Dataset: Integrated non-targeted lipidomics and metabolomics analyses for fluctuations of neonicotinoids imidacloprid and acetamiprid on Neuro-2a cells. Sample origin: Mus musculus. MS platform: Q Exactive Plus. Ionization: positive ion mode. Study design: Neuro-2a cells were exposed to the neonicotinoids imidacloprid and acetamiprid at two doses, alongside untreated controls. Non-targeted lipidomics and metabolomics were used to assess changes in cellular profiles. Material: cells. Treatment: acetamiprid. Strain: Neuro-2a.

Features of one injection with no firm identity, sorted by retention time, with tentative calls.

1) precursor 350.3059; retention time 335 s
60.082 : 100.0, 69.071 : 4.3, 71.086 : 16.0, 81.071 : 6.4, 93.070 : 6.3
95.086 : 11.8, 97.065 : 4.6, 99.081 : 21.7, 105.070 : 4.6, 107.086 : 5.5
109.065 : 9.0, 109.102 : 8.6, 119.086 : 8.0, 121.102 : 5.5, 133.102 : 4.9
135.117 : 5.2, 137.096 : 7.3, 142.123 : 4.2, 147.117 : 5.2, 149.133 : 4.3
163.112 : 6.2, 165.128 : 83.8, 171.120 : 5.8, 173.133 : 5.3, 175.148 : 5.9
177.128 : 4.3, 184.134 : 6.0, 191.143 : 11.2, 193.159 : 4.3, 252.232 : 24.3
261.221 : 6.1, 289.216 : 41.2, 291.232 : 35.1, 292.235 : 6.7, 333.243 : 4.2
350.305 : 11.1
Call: Ion formula probably C22H40NO2+. Confidence 0.59.
Peaks:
60.082 C3H10N+
69.071 C5H9+
71.086 C5H11+
81.071 C6H9+
93.070 C7H9+
95.086 C7H11+
97.065 C6H9O+
99.081 C6H11O+
105.070 C8H9+
107.086 C8H11+
109.065 C7H9O+
109.102 C8H13+
119.086 C9H11+
121.102 C9H13+
133.102 C10H13+
135.117 C10H15+
137.096 C9H13O+
142.123 C8H16NO+
147.117 C11H15+
149.133 C11H17+
163.112 C11H15O+ (C11H25NO lost)
165.128 C11H17O+ (C11H23NO lost)
173.133 C13H17+ (C9H23NO2 lost)
175.148 C13H19+ (C9H21NO2 lost)
177.128 C12H17O+ (C10H23NO lost)
184.134 C10H18NO2+ (C12H22 lost)
191.143 C13H19O+ (C9H21NO lost)
193.159 C13H21O+ (C9H19NO lost)
252.232 C16H30NO+ (C6H10O lost)
261.221 C18H29O+ (C4H11NO lost)
291.232 C19H31O2+ (C3H9N lost)
350.305 C22H40NO2+ (precursor)

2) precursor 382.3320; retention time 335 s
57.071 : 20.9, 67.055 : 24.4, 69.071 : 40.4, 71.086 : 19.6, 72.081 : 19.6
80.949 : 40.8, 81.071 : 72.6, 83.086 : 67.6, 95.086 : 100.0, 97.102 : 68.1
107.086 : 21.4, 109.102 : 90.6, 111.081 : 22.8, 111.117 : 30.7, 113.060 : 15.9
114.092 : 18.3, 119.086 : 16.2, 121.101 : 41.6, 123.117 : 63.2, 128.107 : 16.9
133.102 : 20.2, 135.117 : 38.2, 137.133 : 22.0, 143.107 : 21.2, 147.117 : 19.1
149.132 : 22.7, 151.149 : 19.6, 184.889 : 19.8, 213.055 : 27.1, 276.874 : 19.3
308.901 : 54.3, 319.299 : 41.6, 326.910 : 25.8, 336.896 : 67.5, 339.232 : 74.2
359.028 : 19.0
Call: Likely formula C23H40O3 ([M+NH4]+, ion C23H44NO3+). Confidence 0.83.
Peaks:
57.071 C4H9+
67.055 C5H7+
69.071 C5H9+
71.086 C5H11+
81.071 C6H9+
83.086 C6H11+
95.086 C7H11+
97.102 C7H13+
107.086 C8H11+
109.102 C8H13+
111.081 C7H11O+
111.117 C8H15+
113.060 C6H9O2+
119.086 C9H11+
121.101 C9H13+
123.117 C9H15+
133.102 C10H13+
135.117 C10H15+
137.133 C10H17+
143.107 C8H15O2+
147.117 C11H15+
149.132 C11H17+
151.149 C11H19+

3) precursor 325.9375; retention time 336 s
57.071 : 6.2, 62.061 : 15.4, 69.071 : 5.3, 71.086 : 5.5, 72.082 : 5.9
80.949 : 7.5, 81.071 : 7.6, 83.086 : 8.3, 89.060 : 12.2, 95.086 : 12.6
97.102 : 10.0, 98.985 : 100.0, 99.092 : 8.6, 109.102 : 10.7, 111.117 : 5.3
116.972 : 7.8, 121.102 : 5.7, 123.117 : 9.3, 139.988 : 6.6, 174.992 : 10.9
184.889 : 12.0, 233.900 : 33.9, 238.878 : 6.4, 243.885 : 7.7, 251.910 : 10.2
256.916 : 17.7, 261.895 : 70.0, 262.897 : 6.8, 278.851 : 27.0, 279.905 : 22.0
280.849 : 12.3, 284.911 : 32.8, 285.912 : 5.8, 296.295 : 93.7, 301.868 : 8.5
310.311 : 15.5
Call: Reads as inorganic or metal-containing ion. Confidence 0.80.

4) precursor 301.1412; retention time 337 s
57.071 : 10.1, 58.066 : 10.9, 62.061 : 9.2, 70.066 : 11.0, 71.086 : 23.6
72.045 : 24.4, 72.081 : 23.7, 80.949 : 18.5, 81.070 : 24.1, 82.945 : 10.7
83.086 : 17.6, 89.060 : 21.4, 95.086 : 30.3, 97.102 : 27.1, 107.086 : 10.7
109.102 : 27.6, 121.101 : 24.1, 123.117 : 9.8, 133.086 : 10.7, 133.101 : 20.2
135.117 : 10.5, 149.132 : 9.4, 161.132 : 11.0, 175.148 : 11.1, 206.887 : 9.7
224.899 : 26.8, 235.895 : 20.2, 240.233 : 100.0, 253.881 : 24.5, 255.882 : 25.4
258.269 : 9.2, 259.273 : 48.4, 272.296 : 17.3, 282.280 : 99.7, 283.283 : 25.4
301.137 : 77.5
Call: Low-mass fragments fit 161.132 C12H17+, 135.117 C10H15+, 133.101 C10H13+, 133.086 C6H13O3+, 123.117 C9H15+, 121.101 C9H13+, 109.102 C8H13+, 107.086 C8H11+, 97.102 C7H13+, 95.086 C7H11+, 89.060 C4H9O2+, 83.086 C6H11+, 81.070 C6H9+, 72.081 C4H10N+, 72.045 C3H6NO+, 71.086 C5H11+, 70.066 C4H8N+, 62.061 C2H8NO+, 58.066 C3H8N+, 57.071 C4H9+.

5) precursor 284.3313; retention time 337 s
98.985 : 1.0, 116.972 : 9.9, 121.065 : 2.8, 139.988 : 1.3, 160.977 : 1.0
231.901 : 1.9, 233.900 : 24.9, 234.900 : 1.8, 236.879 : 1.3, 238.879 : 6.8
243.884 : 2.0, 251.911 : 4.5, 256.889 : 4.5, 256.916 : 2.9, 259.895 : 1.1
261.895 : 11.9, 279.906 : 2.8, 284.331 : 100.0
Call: Reads as inorganic or metal-containing ion. Confidence 0.80.

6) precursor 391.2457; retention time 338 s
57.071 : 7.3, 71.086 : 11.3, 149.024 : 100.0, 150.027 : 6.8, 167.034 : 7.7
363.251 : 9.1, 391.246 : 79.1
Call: Ion formula probably C21H36NaO5+. This spectrum alone may not be enough to confirm it. Confidence 0.61.
Peaks:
57.071 C4H9+
71.086 C5H11+
149.024 C8H5O3+
167.034 C8H7O4+
363.251 C20H36NaO4+ (CO lost)
391.246 C21H36NaO5+ (precursor)
Ranked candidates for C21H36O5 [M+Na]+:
1,2r-diacetoxy-4r-hydroxy-n-heptadeca-16-yne, C#CCCCCCCCCCCCC(O)CC(COC(C)=O)OC(C)=O, p=0.05
[(2R,4R)-2-acetyloxy-1-hydroxyheptadec-16-yn-4-yl] acetate, C#CCCCCCCCCCCCC(CC(CO)OC(C)=O)OC(C)=O, p=0.05
other, p=0.90

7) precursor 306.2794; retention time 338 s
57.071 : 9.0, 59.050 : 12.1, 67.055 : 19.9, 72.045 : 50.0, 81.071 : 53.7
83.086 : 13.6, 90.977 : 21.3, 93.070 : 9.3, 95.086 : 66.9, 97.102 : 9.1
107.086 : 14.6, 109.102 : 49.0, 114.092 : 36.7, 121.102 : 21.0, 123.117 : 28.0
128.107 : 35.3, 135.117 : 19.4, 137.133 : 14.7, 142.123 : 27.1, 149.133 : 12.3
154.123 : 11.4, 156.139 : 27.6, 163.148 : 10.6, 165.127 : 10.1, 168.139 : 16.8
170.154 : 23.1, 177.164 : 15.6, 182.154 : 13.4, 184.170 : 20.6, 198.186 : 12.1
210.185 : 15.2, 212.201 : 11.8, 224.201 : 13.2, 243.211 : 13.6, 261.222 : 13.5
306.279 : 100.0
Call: Probably FA 18:3 amide of dimethylamine, C20H35NO, as [M+H]+. Confidence 0.81.
Peaks:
57.071 C4H9+
59.050 C3H7O+
67.055 C5H7+
72.045 C3H6NO+
81.071 C6H9+
83.086 C6H11+
93.070 C7H9+
95.086 C7H11+
97.102 C7H13+
107.086 C8H11+ (C12H25NO lost)
109.102 C8H13+ (C12H23NO lost)
114.092 C6H12NO+ (C14H24 lost)
121.102 C9H13+ (C11H23NO lost)
123.117 C9H15+ (C11H21NO lost)
128.107 C7H14NO+ (C13H22 lost)
135.117 C10H15+ (C10H21NO lost)
137.133 C10H17+ (C10H19NO lost)
142.123 C8H16NO+ (C12H20 lost)
149.133 C11H17+ (C9H19NO lost)
154.123 C9H16NO+ (C11H20 lost)
156.139 C9H18NO+ (C11H18 lost)
163.148 C12H19+ (C8H17NO lost)
165.127 C11H17O+ (C9H19N lost)
168.139 C10H18NO+ (C10H18 lost)
170.154 C10H20NO+ (C10H16 lost)
177.164 C13H21+ (C7H15NO lost)
182.154 C11H20NO+ (C9H16 lost)
184.170 C11H22NO+ (C9H14 lost)
198.186 C12H24NO+ (C8H12 lost)
212.201 C13H26NO+ (C7H10 lost)
224.201 C14H26NO+ (C6H10 lost)
243.211 C18H27+ (C2H9NO lost)
261.222 C18H29O+ (C2H7N lost)
306.279 C20H36NO+ (precursor)

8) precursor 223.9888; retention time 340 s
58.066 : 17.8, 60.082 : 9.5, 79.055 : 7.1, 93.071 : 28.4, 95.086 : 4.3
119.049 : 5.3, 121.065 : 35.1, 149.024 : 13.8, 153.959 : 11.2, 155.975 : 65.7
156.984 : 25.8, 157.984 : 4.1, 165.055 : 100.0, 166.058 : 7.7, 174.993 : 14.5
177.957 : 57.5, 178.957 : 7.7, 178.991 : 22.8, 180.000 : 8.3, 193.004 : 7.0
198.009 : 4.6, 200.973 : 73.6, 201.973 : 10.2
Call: Reads as inorganic or metal-containing ion. This scan alone may not settle the call. Confidence 0.78.

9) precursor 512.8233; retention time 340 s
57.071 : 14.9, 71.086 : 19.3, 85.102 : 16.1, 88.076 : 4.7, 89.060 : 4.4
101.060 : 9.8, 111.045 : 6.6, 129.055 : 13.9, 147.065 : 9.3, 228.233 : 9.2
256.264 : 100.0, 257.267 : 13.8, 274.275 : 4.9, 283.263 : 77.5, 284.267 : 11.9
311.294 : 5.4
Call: Low-mass fragments fit 129.055 C6H9O3+, 111.045 C6H7O2+, 101.060 C5H9O2+, 85.102 C6H13+, 71.086 C5H11+, 57.071 C4H9+.

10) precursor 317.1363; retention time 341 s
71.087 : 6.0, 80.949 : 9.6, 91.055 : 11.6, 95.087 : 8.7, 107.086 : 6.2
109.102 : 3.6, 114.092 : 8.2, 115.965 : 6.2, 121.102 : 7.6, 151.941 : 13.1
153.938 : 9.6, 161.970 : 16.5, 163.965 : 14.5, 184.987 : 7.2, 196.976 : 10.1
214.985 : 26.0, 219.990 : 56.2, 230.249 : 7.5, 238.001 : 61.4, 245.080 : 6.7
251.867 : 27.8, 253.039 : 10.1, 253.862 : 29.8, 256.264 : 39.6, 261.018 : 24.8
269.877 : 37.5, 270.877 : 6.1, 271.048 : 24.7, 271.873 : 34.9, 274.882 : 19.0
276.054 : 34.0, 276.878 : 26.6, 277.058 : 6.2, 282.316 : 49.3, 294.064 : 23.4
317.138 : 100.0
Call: Low-mass fragments fit 121.102 C9H13+, 114.092 C6H12NO+, 109.102 C8H13+, 107.086 C8H11+, 95.087 C7H11+, 91.055 C7H7+.

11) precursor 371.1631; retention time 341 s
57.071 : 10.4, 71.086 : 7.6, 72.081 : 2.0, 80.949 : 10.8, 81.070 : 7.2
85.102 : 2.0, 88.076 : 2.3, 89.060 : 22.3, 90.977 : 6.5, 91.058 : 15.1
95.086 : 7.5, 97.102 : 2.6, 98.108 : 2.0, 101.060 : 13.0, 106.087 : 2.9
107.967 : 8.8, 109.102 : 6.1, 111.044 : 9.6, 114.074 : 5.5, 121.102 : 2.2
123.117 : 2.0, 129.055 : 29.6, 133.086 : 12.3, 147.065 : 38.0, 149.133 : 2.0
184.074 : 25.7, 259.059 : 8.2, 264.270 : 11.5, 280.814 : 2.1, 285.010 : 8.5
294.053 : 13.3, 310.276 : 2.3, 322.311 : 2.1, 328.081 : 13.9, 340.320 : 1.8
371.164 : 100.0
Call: Likely magnesium adduct ion: MgC12H29NO10+. Confidence 0.53.

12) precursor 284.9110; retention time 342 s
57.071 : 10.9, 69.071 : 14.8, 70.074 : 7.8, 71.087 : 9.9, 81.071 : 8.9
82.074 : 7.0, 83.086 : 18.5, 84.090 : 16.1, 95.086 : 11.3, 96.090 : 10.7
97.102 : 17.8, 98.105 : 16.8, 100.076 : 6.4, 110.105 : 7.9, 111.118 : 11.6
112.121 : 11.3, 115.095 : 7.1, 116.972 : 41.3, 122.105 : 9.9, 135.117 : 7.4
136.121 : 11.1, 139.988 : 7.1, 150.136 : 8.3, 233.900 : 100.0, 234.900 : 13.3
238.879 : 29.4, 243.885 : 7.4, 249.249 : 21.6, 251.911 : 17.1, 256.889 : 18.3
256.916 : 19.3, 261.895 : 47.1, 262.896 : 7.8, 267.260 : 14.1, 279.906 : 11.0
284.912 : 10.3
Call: Losses from the precursor: CO to 256.916. Low-mass fragments fit 83.086 C6H11+, 81.071 C6H9+, 69.071 C5H9+, 57.071 C4H9+.

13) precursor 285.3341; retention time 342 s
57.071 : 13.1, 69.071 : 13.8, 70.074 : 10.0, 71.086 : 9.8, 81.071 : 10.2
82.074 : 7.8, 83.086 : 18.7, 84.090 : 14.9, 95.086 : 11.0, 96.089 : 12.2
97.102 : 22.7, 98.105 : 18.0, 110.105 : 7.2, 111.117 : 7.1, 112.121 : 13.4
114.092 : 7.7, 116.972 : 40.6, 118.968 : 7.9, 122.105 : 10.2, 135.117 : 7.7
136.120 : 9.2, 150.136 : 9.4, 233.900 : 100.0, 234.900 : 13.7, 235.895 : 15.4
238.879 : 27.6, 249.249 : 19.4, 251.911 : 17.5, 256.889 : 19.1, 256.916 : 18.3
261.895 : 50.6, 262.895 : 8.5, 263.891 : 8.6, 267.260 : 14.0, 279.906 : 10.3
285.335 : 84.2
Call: Reads as inorganic or metal-containing ion. This scan alone may not settle the call. Confidence 0.75.

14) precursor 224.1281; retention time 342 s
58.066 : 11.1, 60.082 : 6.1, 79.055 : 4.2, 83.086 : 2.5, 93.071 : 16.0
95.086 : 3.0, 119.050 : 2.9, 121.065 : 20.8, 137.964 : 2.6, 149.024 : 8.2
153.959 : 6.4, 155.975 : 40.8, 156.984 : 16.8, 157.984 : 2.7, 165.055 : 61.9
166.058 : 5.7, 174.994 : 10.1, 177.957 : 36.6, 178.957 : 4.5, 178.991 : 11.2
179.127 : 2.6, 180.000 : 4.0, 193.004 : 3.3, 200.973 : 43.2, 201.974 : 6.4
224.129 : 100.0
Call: Ion formula probably C12H18NO3+.

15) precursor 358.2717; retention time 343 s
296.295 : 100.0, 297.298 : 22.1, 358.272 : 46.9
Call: Ion formula probably C21H37NNaO2+. This ion alone may not settle the call. Some main peaks are unassigned, so the spectrum may be mixed.

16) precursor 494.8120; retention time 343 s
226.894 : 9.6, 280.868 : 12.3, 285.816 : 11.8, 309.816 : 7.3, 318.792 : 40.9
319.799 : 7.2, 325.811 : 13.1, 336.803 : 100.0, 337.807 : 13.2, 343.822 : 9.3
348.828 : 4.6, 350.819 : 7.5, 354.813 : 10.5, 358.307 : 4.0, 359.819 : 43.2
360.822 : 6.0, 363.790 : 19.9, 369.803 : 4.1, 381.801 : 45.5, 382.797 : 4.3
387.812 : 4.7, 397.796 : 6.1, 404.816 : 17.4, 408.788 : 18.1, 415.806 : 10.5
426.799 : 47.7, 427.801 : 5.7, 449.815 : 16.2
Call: Reads as inorganic or metal-containing ion. Confidence 0.80.
